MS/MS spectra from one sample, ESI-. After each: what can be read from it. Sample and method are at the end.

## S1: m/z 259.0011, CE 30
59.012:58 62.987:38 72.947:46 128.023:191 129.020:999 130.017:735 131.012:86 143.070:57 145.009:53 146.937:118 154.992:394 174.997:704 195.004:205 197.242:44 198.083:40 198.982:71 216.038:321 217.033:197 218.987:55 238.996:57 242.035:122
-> Tentative composition C10H8ClO6-. This ion alone may not settle the call. Retention time: 503 s.

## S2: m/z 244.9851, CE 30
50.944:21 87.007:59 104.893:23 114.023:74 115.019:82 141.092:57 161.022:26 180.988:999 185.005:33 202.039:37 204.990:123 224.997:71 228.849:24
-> No formula scored well. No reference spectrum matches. Retention time: 507 s.

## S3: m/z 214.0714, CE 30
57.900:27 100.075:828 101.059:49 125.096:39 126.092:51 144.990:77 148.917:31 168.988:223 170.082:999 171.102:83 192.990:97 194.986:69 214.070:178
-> No formula scored well. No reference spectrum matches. Retention time: 510 s.

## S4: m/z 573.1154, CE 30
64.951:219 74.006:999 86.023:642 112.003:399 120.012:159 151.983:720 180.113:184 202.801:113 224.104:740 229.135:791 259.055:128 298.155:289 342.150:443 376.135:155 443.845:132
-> No formula scored well. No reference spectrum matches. Retention time: 516 s.

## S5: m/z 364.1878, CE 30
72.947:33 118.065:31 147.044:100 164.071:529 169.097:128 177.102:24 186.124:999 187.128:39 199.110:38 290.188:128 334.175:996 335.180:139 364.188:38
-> Tentatively Leu-Ser-Phe, CC(C)CC(N)C(=O)NC(CO)C(=O)NC(Cc1ccccc1)C(=O)O or a related isomer (C18H27N3O5, [M-H]-). Class: Polypeptides. (p = 0.52). Retention time: 531 s.
Peak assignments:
  364.188 precursor
  334.175 C17H24N3O4- (CH2O lost)
  169.097 C8H13N2O2- (C10H13NO3 lost)
  164.071 C9H10NO2-
  147.044 C9H7O2-
Structure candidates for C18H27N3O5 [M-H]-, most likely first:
  Leu-Ser-Phe, CC(C)CC(N)C(=O)NC(CO)C(=O)NC(Cc1ccccc1)C(=O)O (19%)
  Ile-Ser-Phe, CCC(C)C(N)C(=O)NC(CO)C(=O)NC(Cc1ccccc1)C(=O)O (10%)
  none of these (71%)

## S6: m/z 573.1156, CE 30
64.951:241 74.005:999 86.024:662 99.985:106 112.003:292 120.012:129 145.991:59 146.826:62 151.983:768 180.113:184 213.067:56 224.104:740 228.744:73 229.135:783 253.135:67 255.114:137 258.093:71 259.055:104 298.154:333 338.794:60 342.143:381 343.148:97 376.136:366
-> No formula scored well. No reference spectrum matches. Retention time: 547 s.

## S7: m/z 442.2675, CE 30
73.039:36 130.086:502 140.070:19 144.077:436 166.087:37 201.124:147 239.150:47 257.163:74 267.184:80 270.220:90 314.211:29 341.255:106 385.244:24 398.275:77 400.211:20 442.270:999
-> Losses from the precursor: CO2 to 398.275. No formula scored well. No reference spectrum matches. Retention time: 549 s.

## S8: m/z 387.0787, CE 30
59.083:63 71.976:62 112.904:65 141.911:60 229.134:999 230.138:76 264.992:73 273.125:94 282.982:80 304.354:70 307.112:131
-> Tentative composition C16H20ClN2O5S-. This ion alone may not settle the call. Retention time: 564 s.

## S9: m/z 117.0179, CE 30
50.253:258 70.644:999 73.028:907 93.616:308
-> Likely inorganic or metal-containing ion. A better scan would help confirm this. (p = 0.78). Retention time: 569 s.

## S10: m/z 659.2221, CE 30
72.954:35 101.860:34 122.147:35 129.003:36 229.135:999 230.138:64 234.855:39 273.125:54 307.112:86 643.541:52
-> Ranked ion formulas (unconfirmed): C28H40N2O14P- (67% of fragment height). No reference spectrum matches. Retention time: 574 s.

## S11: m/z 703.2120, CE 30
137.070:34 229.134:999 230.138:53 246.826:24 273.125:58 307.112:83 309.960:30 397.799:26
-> Composition C32H39N4O10S2-; not identified further. This ion alone may not settle the call. Retention time: 574 s.

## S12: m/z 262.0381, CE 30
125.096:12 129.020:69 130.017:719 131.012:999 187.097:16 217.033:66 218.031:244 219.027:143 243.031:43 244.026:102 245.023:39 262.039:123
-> Likely metal adduct ion. (p = 0.60). Retention time: 576 s.

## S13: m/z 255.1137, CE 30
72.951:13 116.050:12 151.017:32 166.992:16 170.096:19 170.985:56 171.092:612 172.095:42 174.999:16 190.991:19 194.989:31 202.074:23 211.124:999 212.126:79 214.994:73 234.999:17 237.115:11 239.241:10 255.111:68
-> Ion C15H15N2O2-, likely [M-H]- of C15H16N2O2; structure open. Retention time: 590 s.

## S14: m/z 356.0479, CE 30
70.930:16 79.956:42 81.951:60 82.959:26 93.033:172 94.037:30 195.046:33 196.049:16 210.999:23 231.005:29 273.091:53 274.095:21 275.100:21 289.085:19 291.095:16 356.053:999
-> Ranked ion formulas (unconfirmed): C14H15ClN3O4S- (55% of fragment height). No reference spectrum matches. Retention time: 603 s.

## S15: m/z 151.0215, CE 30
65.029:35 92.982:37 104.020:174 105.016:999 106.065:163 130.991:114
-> Losses from the precursor: CH2O2 to 105.016. No formula scored well. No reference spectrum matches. Retention time: 614 s.

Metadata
Organism: Homo sapiens
MS platform: Agilent 6545 QTOF
Extract: 80% methanol
Material: breast cancer cells
Genotype: KDM2B knockdown (shKDM2B)
Strain: MDA-MB-231
Sample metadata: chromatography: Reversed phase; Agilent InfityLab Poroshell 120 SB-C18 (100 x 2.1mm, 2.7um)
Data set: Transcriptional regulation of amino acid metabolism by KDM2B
